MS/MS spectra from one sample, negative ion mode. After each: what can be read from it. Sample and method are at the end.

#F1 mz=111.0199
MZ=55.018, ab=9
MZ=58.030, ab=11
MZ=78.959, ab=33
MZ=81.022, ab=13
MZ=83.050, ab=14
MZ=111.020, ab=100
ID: Ion C4H3N2O2-, likely [M-H]- of C4H4N2O2; structure open. The spectrum may be mixed. Elutes at 18.3 min. Energy setting: 40.

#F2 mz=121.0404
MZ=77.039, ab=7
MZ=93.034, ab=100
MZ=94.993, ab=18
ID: Best ion formula, uncertain: C6H5N2O-. The spectrum may be mixed. Elutes at 18.4 min. Energy setting: 40.

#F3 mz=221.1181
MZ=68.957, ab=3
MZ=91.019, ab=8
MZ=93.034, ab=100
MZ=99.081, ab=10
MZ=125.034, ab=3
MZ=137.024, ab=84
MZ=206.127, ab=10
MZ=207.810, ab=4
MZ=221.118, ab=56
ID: [M-H]- of C13H18O3; a weak lead is Hexyl salicylate, CCCCCCOC(=O)c1ccccc1O or something close to it. Likely class: Benzene and substituted derivatives. Confidence 0.51. Elutes at 18.1 min. Energy setting: 40.
Peak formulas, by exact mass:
221.118 C13H17O3- (precursor)
137.024 C7H5O3- (loss of C6H12)
99.081 C6H11O- (loss of C7H6O2)
93.034 C6H5O- (loss of C7H12O2)
Chance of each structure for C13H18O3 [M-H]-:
Hexyl salicylate, CCCCCCOC(=O)c1ccccc1O (0.41)
other (0.59)

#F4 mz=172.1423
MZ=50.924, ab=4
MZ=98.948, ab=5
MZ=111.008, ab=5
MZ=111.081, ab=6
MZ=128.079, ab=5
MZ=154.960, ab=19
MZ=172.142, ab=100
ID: The ion is C10H19O2-. The selected precursor is its M+1 isotope peak. Elutes at 18.2 min. Energy setting: 40.

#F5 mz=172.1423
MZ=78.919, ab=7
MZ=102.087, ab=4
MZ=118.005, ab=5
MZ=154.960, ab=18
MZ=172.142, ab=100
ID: The ion is C10H19O2-. The selected precursor is its M+1 isotope peak. Elutes at 17.9 min. Energy setting: 40.

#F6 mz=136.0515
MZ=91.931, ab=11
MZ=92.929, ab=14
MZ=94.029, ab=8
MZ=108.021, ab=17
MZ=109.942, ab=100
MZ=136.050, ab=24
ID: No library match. No confident formula. Mass differences fit C2H4 to 108.021. Low-mass fragments fit 94.029 C5H4NO-. Elutes at 18.2 min. Energy setting: 40.

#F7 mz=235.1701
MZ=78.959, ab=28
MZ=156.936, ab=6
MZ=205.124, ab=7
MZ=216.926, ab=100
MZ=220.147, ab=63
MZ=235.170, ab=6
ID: Ion C15H23O2-, likely [M-H]- of C15H24O2; structure open. Some main peaks are unassigned, so the spectrum may be mixed. The spectrum may be mixed. Elutes at 17.5 min. Energy setting: 40.

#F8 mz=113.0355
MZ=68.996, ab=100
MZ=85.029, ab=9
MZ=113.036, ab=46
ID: Ion C4H5N2O2-, likely [M-H]- of C4H6N2O2; structure open. Some main peaks are unassigned, so the spectrum may be mixed. The spectrum may be mixed. Elutes at 18.1 min. Energy setting: 40.

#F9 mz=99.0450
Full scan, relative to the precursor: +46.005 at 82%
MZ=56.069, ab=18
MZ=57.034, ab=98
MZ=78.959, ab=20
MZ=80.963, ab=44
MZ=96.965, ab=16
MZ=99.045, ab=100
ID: Ion C5H7O2-, likely [M-H]- of C5H8O2; structure open. A better scan would help confirm this. Confidence 0.90. Elutes at 18.4 min. Energy setting: 40.
Peak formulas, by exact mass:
99.045 C5H7O2- (precursor)
57.034 C3H5O- (loss of C2H2O)
Chance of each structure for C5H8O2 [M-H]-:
penta-1,4-diene-2,4-diol, C=C(O)CC(=C)O (0.39)
Cyclobutanecarboxylic acid, O=C(O)C1CCC1 (0.13)
Allyl acetate, C=CCOC(C)=O (0.03)
other (0.45)

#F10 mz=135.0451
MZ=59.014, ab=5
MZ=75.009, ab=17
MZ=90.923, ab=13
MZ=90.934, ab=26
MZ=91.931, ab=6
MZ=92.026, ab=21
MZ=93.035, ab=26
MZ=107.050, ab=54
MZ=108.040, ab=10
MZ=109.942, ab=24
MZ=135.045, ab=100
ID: Ion C8H7O2-, likely [M-H]- of C8H8O2; structure open. The spectrum may be mixed. Elutes at 18.3 min. Energy setting: 40.

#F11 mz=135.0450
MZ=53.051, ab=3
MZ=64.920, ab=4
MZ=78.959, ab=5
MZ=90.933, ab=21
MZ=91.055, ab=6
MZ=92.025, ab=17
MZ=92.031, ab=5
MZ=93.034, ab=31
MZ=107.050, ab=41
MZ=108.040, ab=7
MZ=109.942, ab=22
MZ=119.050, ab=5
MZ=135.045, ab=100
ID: Ion C8H7O2-, likely [M-H]- of C8H8O2; structure open. The spectrum may be mixed. Elutes at 17.7 min. Energy setting: 40.

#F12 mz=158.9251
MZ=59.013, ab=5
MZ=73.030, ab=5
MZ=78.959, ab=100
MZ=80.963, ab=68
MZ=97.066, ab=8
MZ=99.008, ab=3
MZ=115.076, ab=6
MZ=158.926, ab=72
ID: Likely inorganic or metal-containing ion. Confidence 0.80. The spectrum may be mixed. Elutes at 18.1 min. Energy setting: 40.

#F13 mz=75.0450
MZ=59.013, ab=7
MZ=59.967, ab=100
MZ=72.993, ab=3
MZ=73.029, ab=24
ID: Ion C3H7O2-, likely [M-H]- of C3H8O2; structure open. The spectrum may be mixed. Elutes at 17.5 min. Energy setting: 40.

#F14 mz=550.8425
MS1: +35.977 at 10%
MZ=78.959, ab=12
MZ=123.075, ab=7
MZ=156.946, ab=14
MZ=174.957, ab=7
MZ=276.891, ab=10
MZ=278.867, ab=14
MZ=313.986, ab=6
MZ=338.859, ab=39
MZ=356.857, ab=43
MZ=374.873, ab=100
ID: Likely inorganic or metal-containing ion. Confidence 0.80. Elutes at 18.3 min. Energy setting: 40.

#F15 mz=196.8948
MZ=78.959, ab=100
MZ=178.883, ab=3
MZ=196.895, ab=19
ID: Likely inorganic or metal-containing ion. Confidence 0.80. The spectrum may be mixed. Elutes at 18.2 min. Energy setting: 40.

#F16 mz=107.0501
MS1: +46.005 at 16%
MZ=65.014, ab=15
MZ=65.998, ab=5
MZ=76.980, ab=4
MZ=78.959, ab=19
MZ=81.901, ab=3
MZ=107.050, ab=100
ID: The ion is C7H7O-. Elutes at 18.1 min. Energy setting: 40.

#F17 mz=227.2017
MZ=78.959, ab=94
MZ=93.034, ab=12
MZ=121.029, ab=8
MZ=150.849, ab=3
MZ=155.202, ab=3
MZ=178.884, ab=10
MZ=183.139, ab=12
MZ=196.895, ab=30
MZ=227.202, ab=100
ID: Best ion formula, uncertain: C14H27O2-. Elutes at 18.3 min. Energy setting: 40.

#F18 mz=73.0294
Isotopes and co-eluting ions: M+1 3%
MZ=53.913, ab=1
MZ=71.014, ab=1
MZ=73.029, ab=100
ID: The ion is C3H5O2-. May be an in-source fragment. Elutes at 18.4 min. Energy setting: 40.

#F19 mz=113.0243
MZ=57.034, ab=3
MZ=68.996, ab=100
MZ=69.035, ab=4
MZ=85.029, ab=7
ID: Ion C5H5O3-, likely [M-H]- of C5H6O3; structure open. Some main peaks are unassigned, so the spectrum may be mixed. The spectrum may be mixed. Elutes at 18.2 min. Energy setting: 40.

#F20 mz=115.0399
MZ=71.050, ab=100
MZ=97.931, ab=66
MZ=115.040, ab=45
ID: Ion C5H7O3-, likely [M-H]- of C5H8O3; structure open. A better scan would help confirm this. Confidence 0.91. The spectrum may be mixed. Elutes at 18.5 min. Energy setting: 40.
Peak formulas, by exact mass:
115.040 C5H7O3- (precursor)
71.050 C4H7O- (loss of CO2)
Chance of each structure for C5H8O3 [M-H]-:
5-oxopentanoate, O=CCCCC(=O)O (0.30)
Levulinic acid, CC(=O)CCC(=O)O (0.07)
4-hydroxypent-2-enoic acid, CC(O)C=CC(=O)O (0.06)
other (0.57)

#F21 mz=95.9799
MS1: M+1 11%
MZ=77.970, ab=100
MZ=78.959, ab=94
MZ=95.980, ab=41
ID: Likely inorganic or metal-containing ion. Confidence 0.65. Elutes at 17.8 min. Energy setting: 40.

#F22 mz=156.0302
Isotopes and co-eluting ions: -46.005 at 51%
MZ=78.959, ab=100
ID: Best ion formula, uncertain: C6H6NO4-. Another ion of the same compound would help confirm this. Some main peaks are unassigned, so the spectrum may be mixed. Elutes at 18.2 min. Energy setting: 40.

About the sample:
Acquired on: Thermo Q Exactive HF-X Orbitrap
Preparation in this study: Tissue (10 mg) extracted in 80% methanol with heavy-labelled internal standards; HILIC ZIC-pHILIC pH 9; Q Exactive HF-X, positive/negative polarity switching, full MS; pooled QC injected regularly.
Method: data-dependent MS/MS, negative mode
Run type: pooled QC
Sample: chromatography: HILIC; SeQuant ZIC- pHILIC (150 x 2.1mm,5um); material: Brain
Project: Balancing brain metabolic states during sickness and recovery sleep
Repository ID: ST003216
